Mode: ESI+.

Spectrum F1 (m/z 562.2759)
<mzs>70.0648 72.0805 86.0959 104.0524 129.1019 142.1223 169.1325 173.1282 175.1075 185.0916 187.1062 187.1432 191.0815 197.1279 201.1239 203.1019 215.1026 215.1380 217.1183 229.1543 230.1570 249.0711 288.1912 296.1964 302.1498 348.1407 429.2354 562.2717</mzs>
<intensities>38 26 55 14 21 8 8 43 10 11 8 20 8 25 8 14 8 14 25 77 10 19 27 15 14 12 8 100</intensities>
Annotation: Likely formula C23H39N5O11 ([M+H]+, ion C23H40N5O11+). Observed at 1.4 min.
Peak formulas, by exact mass: 562.2717: precursor | 429.2354: C19H33N4O7+ | 302.1498: C16H20N3O3+ | 296.1964: C15H26N3O3+ | 288.1912: C13H26N3O4+ | 217.1183: C9H17N2O4+ | 215.1380: C10H19N2O3+ | 215.1026: C9H15N2O4+ | 203.1019: C8H15N2O4+ | 201.1239: C9H17N2O3+ | 197.1279: C10H17N2O2+ | 191.0815: C10H11N2O2+ | 187.1432: C9H19N2O2+ | 185.0916: C8H13N2O3+ | 175.1075: C7H15N2O3+ | 173.1282: C8H17N2O2+ | 169.1325: C9H17N2O+ | 142.1223: C8H16NO+ | 129.1019: C6H13N2O+ | 86.0959: C5H12N+ | 72.0805: C4H10N+ | 70.0648: C4H8N+

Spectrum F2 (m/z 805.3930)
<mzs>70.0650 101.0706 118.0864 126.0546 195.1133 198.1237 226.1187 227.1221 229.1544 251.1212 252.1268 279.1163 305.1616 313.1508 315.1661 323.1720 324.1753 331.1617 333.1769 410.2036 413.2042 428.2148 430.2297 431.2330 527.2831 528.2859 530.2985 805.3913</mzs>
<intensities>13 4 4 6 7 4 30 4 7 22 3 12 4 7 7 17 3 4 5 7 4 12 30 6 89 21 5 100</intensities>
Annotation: Likely formula C37H56N8O10S ([M+H]+, ion C37H57N8O10S+). Observed at 4.4 min.
Chance of each structure for C37H56N8O10S [M+H]+: CSCCC(N)C(=O)NC(Cc1ccccc1)C(=O)N1CCCC1C(=O)N1CCCC1C(=O)NC(CCC(N)=O)C(=O)NC(CO)C(=O)NC(C(=O)O)C(C)C (in silico) (0.19) | other (0.81)
Peak formulas, by exact mass: 805.3913: precursor | 226.1187: C10H16N3O3+ | 198.1237: C9H16N3O2+ | 126.0546: C6H8NO2+ | 118.0864: C5H12NO2+ | 101.0706: C4H9N2O+ | 70.0650: C4H8N+

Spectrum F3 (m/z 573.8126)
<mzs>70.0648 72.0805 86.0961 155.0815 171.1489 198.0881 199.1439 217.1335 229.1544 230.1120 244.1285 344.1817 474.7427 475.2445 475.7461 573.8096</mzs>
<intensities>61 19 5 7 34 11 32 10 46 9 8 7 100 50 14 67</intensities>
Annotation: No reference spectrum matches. Formula: undetermined. By mass alone: 86.0961 C5H12N+, 72.0805 C4H10N+, 70.0648 C4H8N+. Possible markers: 70.0648 (proline immonium). Observed at 6.0 min.

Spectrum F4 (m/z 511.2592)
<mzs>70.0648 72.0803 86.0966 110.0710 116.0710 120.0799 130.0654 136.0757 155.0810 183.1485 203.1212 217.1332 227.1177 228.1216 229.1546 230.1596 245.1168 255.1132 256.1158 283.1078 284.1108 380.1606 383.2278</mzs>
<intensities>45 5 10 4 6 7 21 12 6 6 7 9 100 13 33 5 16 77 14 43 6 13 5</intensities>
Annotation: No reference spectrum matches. Formula: undetermined. By mass alone: 130.0654 C9H8N+, 120.0799 C8H10N+, 116.0710 C5H10NO2+, 86.0966 C5H12N+, 70.0648 C4H8N+. Possible markers: 130.0654 (indole methylene), 70.0648 (proline immonium). Observed at 6.4 min.

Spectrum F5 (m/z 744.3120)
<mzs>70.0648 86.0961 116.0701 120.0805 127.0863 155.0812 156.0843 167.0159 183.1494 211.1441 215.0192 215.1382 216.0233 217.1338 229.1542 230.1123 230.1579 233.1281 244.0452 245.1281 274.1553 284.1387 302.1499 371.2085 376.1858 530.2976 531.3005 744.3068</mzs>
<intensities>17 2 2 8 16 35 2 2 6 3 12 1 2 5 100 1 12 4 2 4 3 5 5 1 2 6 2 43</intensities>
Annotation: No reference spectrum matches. Formula: undetermined. By mass alone: 120.0805 C8H10N+, 70.0648 C4H8N+. Possible markers: 70.0648 (proline immonium). Observed at 6.6 min.

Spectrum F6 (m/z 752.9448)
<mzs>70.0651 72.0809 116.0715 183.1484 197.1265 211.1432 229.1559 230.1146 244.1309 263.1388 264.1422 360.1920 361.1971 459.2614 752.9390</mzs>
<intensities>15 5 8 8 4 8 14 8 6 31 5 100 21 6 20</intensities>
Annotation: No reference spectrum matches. Formula: undetermined. By mass alone: 116.0715 C5H10NO2+, 72.0809 C4H10N+, 70.0651 C4H8N+. Observed at 6.7 min.

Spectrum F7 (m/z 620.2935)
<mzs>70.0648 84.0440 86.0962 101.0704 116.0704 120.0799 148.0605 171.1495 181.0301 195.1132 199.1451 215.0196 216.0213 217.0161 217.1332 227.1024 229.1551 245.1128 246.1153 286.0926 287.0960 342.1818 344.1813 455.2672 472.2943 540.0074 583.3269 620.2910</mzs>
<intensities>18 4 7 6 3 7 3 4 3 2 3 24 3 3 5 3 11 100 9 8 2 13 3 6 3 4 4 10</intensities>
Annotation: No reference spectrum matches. Formula: undetermined. By mass alone: 120.0799 C8H10N+, 101.0704 C4H9N2O+, 86.0962 C5H12N+, 70.0648 C4H8N+. Possible markers: 70.0648 (proline immonium). Observed at 7.0 min.

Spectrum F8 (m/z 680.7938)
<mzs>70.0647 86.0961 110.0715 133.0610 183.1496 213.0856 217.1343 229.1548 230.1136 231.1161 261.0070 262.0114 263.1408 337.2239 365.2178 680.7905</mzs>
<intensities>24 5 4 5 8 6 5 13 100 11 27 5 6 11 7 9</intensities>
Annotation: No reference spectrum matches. Formula: undetermined. By mass alone: 86.0961 C5H12N+, 70.0647 C4H8N+. Possible markers: 70.0647 (proline immonium). Observed at 7.2 min.

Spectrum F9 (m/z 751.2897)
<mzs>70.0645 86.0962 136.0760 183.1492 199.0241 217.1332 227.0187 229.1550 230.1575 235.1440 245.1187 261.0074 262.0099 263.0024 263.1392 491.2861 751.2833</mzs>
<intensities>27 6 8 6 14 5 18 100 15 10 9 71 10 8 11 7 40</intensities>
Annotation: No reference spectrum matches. Formula: undetermined. By mass alone: 136.0760 C8H10NO+, 86.0962 C5H12N+, 70.0645 C4H8N+. Possible markers: 70.0645 (proline immonium). Observed at 7.3 min.

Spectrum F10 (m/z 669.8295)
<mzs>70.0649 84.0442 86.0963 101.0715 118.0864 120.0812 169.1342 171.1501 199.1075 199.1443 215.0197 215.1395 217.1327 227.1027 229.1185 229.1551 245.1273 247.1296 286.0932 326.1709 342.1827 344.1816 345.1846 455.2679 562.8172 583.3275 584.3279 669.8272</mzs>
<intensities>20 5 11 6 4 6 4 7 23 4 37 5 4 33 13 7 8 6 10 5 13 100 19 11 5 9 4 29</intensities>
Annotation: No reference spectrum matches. Formula: undetermined. By mass alone: 120.0812 C8H10N+, 101.0715 C4H9N2O+, 86.0963 C5H12N+, 70.0649 C4H8N+. Possible markers: 70.0649 (proline immonium). Observed at 7.4 min.

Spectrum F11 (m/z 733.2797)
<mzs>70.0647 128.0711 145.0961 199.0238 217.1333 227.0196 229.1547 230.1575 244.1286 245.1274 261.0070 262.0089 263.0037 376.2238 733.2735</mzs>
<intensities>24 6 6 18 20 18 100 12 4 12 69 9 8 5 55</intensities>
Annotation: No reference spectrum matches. Formula: undetermined. By mass alone: 145.0961 C6H13N2O2+, 128.0711 C6H10NO2+, 70.0647 C4H8N+. Possible markers: 70.0647 (proline immonium). Observed at 7.7 min.

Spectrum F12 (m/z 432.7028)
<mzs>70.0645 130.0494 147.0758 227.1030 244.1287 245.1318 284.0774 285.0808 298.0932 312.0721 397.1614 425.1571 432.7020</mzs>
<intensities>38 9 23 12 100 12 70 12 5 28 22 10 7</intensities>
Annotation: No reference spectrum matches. Formula: undetermined. By mass alone: 147.0758 C5H11N2O3+, 130.0494 C5H8NO3+, 70.0645 C4H8N+. Possible markers: 70.0645 (proline immonium). Observed at 7.8 min.

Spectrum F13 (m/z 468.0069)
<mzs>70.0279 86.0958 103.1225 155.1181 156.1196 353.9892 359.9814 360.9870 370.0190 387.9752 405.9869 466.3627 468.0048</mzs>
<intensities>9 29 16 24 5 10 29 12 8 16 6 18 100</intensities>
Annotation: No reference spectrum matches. Formula: undetermined. By mass alone: 155.1181 C8H15N2O+, 103.1225 C5H15N2+, 86.0958 C5H12N+, 70.0279 C3H4NO+. Possible markers: 86.0958 (leucine or isoleucine immonium). Observed at 9.4 min.

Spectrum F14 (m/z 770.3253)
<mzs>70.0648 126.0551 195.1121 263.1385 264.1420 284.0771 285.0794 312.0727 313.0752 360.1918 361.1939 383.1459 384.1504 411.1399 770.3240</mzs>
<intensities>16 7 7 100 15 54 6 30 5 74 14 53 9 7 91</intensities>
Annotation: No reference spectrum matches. Formula: undetermined. By mass alone: 126.0551 C6H8NO2+, 70.0648 C4H8N+. Possible markers: 70.0648 (proline immonium). Observed at 9.4 min.

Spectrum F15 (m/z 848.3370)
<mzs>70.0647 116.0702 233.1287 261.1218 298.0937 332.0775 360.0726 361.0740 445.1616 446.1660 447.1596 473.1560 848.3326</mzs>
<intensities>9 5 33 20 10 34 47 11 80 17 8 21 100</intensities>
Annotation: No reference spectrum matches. Formula: undetermined. By mass alone: 116.0702 C5H10NO2+, 70.0647 C4H8N+. Observed at 9.5 min.

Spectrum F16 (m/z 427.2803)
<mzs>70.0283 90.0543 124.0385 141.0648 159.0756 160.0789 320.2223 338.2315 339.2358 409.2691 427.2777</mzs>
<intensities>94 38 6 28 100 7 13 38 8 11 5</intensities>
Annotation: Likely formula C22H38N2O6 ([M+H]+, ion C22H39N2O6+). Likely class: Carboxylic acids and derivatives. Observed at 10.1 min.
Peak formulas, by exact mass: 427.2777: precursor | 409.2691: C22H37N2O5+ loss of H2O | 338.2315: C19H32NO4+ loss of C3H7NO2 | 320.2223: C19H30NO3+ | 159.0756: C6H11N2O3+ | 141.0648: C6H9N2O2+ | 124.0385: C6H6NO2+ | 90.0543: C3H8NO2+ | 70.0283: C3H4NO+

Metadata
Species: Burkholderia
MS platform: impact
Preparation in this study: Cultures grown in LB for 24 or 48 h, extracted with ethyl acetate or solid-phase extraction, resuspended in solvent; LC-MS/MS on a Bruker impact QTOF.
Run details: extract: solid-phase extraction; time: 24 h; medium: LB; strain: Burkholderia cenocepacia C5424
Dataset: Burkholderia trimethoprim LB
